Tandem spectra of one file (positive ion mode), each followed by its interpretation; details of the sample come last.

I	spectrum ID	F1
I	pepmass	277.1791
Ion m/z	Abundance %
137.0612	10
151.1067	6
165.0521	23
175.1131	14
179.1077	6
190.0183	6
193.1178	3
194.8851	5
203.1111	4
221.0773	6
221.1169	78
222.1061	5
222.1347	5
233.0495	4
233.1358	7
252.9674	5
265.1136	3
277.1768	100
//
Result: Best ion formula, uncertain: C17H25O3+. Estimated probability 0.79. Eluted at 345 s.
Peaks:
m/z 137.0612 C8H9O2+
m/z 175.1131 C12H15O+
m/z 179.1077 C11H15O2+
m/z 221.1169 C13H17O3+
m/z 277.1768 C17H25O3+ (precursor)
Possible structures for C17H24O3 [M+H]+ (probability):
CCCCC(=O)c1c(O)cc(O)c(CC=C(C)C)c1C 0.10
COc1c(O)c(CC=C(C)C)cc2c1CCC(C)(C)O2 0.03
other 0.87

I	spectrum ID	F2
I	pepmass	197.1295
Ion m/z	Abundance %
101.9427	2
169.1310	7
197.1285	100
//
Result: Best ion formula, uncertain: C10H17N2O2+. A better scan would help confirm this. Eluted at 350 s.

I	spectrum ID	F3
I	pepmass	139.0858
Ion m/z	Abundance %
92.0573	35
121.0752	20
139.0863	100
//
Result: Likely formula C7H10N2O ([M+H]+, ion C7H11N2O+). Eluted at 353 s.

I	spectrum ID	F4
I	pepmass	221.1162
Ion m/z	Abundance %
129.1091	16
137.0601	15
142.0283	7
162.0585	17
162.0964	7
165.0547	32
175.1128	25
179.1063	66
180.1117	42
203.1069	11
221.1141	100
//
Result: Likely formula C13H16O3 ([M+H]+, ion C13H17O3+). Estimated probability 0.78. Eluted at 358 s.
Peaks:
m/z 137.0601 C8H9O2+
m/z 165.0547 C9H9O3+
m/z 175.1128 C12H15O+
m/z 179.1063 C11H15O2+
m/z 203.1069 C13H15O2+

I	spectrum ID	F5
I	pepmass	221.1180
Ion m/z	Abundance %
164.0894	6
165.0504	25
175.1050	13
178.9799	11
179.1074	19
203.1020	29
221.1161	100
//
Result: Composition C13H17O3+; not identified further. A better scan would help confirm this. Eluted at 359 s.

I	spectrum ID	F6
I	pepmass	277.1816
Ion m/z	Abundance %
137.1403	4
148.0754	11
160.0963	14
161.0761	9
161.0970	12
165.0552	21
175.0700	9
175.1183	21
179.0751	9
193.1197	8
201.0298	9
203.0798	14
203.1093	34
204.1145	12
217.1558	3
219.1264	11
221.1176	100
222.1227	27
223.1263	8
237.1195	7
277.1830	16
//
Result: Composition C17H25O3+; not identified further. A better scan would help confirm this. Estimated probability 0.96. Eluted at 359 s.
Peaks:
m/z 161.0970 C11H13O+
m/z 165.0552 C9H9O3+
m/z 193.1197 C12H17O2+
m/z 221.1176 C13H17O3+

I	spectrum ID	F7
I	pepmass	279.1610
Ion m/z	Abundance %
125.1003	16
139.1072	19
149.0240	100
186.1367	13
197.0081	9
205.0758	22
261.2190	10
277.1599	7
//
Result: Likely formula C16H22O4 ([M+H]+, ion C16H23O4+). Class: Benzene and substituted derivatives. A better scan would help confirm this. Estimated probability 0.82. Eluted at 379 s.
Peaks:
m/z 149.0240 C8H5O3+
Possible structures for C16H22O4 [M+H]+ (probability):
Diisobutyl phthalate, CC(C)COC(=O)c1ccccc1C(=O)OCC(C)C 0.10
Octyl hydrogen phthalate, CCCCCCCCOC(=O)c1ccccc1C(=O)O 0.06
Butyl isobutyl phthalate, CCCCOC(=O)c1ccccc1C(=O)OCC(C)C 0.05
1-O-ethyl 2-O-(2-ethylbutyl) benzene-1,2-dicarboxylate, CCOC(=O)c1ccccc1C(=O)OCC(CC)CC (in silico) 0.05
Dibutyl phthalate, CCCCOC(=O)c1ccccc1C(=O)OCCCC 0.05
other 0.69

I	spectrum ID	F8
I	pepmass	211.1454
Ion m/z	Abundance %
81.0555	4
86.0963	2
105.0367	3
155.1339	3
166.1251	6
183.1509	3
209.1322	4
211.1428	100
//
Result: Best ion formula, uncertain: C11H19N2O2+. A better scan would help confirm this. Eluted at 388 s.

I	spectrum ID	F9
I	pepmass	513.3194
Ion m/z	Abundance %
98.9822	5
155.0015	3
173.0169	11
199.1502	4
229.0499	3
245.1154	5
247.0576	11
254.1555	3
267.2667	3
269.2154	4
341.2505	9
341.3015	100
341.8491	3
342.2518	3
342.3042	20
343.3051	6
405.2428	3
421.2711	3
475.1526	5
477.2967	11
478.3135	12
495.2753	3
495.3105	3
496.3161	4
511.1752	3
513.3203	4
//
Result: Probably LPG 18:0, C24H49O9P, as [M+H]+. Estimated probability 0.72. Eluted at 406 s.
Peaks:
m/z 98.9822 H4O4P+
m/z 341.3015 C21H41O3+
m/z 477.2967 C24H46O7P+
m/z 513.3203 C24H50O9P+ (precursor)

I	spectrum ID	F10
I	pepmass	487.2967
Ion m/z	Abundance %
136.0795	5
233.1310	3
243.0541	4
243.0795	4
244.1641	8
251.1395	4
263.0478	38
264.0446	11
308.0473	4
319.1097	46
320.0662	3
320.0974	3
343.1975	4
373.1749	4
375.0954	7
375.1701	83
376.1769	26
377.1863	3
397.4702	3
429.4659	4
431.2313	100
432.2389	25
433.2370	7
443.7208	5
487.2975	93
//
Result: [M+H]+ of C29H43O4P; best candidate, uncertain: CC(C)(C)c1cc2c(c(C(C)(C)C)c1)OP(=O)(O)Oc1c(cc(C(C)(C)C)cc1C(C)(C)C)C2. Class: Organic phosphoric acids and derivatives. Estimated probability 0.55. Eluted at 412 s.
Peaks:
m/z 319.1097 C17H20O4P+
m/z 375.1701 C21H28O4P+
m/z 431.2313 C25H36O4P+
m/z 487.2975 C29H44O4P+ (precursor)
Possible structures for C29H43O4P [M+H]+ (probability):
CC(C)(C)c1cc2c(c(C(C)(C)C)c1)OP(=O)(O)Oc1c(cc(C(C)(C)C)cc1C(C)(C)C)C2 0.55
COP1(=O)Oc2c(cc(C(C)(C)C)cc2C(C)(C)C)-c2cc(C(C)(C)C)cc(C(C)(C)C)c2O1 0.03
CC(C)(C)c1cc(C(C)(C)C)c2cc1Cc1cc(c(C(C)(C)C)cc1C(C)(C)C)OP(=O)(O)O2 0.03
other 0.39

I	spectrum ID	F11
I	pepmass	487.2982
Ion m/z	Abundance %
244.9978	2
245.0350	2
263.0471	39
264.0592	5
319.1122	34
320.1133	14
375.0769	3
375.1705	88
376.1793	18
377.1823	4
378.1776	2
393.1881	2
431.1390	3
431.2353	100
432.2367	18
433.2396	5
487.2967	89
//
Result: [M+H]+ of C29H43O4P; best candidate, uncertain: CC(C)(C)c1cc2c(c(C(C)(C)C)c1)OP(=O)(O)Oc1c(cc(C(C)(C)C)cc1C(C)(C)C)C2. Class: Organic phosphoric acids and derivatives. Estimated probability 0.56. Eluted at 413 s.
Peaks:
m/z 319.1122 C17H20O4P+
m/z 375.1705 C21H28O4P+
m/z 431.2353 C25H36O4P+
m/z 487.2967 C29H44O4P+ (precursor)
Possible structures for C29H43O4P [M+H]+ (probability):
CC(C)(C)c1cc2c(c(C(C)(C)C)c1)OP(=O)(O)Oc1c(cc(C(C)(C)C)cc1C(C)(C)C)C2 0.56
COP1(=O)Oc2c(cc(C(C)(C)C)cc2C(C)(C)C)-c2cc(C(C)(C)C)cc(C(C)(C)C)c2O1 0.03
CC(C)(C)c1cc(C(C)(C)C)c2cc1Cc1cc(c(C(C)(C)C)cc1C(C)(C)C)OP(=O)(O)O2 0.03
other 0.38

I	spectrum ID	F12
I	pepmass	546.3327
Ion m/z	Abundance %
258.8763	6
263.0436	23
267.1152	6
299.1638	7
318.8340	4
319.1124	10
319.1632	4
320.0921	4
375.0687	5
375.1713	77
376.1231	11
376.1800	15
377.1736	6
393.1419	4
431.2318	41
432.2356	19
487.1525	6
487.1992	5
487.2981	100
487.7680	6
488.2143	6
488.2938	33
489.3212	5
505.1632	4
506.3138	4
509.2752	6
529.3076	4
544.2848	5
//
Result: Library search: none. Candidate ion formulas, none certain: C30H48N3O4S+ (score 0.15, explains 74%). Eluted at 413 s.

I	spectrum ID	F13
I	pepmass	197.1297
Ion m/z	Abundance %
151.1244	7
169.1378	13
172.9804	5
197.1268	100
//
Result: Best ion formula, uncertain: C10H17N2O2+. A better scan would help confirm this. Eluted at 414 s.

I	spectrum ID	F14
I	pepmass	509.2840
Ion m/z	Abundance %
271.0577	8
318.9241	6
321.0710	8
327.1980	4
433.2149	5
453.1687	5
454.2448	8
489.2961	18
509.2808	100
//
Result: Best ion formula, uncertain: C29H43NaO4P+. Another ion of the same compound would help confirm this. Eluted at 415 s.

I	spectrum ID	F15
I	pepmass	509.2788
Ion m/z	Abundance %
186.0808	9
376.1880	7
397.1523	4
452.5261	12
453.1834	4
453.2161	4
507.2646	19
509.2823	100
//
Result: Best ion formula, uncertain: C29H43NaO4P+. Another ion of the same compound would help confirm this. Eluted at 416 s.

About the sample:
Organism or sample type: Staphylococcus epidermidis
Instrument: maXis
Preparation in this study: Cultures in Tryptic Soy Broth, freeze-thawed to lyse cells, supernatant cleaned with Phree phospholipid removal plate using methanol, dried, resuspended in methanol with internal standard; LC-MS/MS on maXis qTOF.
Setting: healthy human skin isolate
Material: bacterial culture supernatant extract
Medium: Tryptic Soy Broth
Extract: methanol
Dataset: Staphylococcus healthy skin isolates
MassIVE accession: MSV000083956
